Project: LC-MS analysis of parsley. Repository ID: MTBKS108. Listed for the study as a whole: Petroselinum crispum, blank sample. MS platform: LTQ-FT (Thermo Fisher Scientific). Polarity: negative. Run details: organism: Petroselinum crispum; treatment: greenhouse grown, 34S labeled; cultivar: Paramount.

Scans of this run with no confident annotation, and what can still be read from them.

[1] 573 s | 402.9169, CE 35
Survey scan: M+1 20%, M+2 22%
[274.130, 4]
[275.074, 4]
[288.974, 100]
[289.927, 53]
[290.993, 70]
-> Reads as inorganic or metal-containing ion. This scan alone may not settle the call.

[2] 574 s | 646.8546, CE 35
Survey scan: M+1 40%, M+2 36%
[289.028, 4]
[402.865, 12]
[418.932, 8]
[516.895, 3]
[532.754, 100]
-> Reads as inorganic or metal-containing ion. This scan alone may not settle the call.

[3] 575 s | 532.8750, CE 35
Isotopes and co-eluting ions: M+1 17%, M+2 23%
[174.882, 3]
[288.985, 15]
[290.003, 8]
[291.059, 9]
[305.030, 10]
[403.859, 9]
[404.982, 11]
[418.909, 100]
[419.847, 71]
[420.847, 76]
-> Reads as inorganic or metal-containing ion.
